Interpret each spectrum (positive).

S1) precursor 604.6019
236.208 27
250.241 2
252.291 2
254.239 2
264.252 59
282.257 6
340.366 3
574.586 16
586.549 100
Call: Ion formula C40H78NO2+; adduct and structure open. A better scan would help confirm this. Much of the strong signal is not assigned to this ion. Retention 1475 s.

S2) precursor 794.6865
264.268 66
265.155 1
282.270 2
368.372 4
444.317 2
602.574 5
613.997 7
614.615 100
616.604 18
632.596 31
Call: Ion formula probably C48H92NO7+. Estimated probability 0.68. Retention 1463 s.
Peak assignments: m/z 632.596 C41H78NO3+; m/z 616.604 C41H78NO2+; m/z 602.574 C36H76NO5+; m/z 264.268 C18H34N+

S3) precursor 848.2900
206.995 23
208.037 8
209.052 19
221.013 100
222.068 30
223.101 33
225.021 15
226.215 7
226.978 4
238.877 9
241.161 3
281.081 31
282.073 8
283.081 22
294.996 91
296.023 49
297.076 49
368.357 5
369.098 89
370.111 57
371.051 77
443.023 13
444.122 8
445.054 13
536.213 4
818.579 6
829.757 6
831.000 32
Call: Reads as siloxane background ion. A better scan would help confirm this. Estimated probability 0.93. Retention 1466 s.

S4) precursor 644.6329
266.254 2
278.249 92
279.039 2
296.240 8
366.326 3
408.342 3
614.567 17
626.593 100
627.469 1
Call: Ion formula C43H82NO2+; adduct and structure open. A better scan would help confirm this. Much of the strong signal is not assigned to this ion. Retention 1478 s.

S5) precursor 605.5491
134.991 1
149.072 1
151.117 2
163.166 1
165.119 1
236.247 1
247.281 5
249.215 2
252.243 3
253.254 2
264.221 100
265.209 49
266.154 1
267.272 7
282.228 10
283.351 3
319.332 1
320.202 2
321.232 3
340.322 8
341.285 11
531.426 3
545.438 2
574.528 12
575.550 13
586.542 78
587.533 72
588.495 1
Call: Ion formula C39H73O4+; adduct and structure open. A better scan would help confirm this. Much of the strong signal is not assigned to this ion. Retention 1462 s.

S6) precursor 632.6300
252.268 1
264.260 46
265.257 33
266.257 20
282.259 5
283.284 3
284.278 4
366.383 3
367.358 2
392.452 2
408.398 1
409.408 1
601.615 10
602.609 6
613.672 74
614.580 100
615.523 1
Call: Ion formula C42H82NO2+; adduct and structure open. A better scan would help confirm this. Much of the strong signal is not assigned to this ion. Retention 1461 s.

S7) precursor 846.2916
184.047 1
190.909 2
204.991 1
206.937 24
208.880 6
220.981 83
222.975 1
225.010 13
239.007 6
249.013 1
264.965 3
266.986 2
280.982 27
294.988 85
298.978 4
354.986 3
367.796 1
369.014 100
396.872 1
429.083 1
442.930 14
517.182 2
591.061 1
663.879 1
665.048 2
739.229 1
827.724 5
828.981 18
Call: Reads as siloxane background ion. A better scan would help confirm this. Estimated probability 0.93. Retention 1466 s.

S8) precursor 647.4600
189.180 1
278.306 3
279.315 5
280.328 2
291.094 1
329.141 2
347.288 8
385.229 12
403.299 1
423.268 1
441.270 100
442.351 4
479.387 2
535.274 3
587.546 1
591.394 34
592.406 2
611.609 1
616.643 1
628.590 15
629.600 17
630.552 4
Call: Ion formula probably C42H64O3P+. A better scan would help confirm this. Retention 1481 s.

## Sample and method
Organism or sample type: Homo sapiens
MS platform: LTQ Velos ETD
Preparation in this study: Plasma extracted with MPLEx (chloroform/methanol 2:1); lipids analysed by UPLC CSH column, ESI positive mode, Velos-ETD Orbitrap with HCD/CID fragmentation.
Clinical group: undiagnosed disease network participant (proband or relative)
Material: blood plasma
Method: LC-MS/MS lipidomics, positive mode
Title: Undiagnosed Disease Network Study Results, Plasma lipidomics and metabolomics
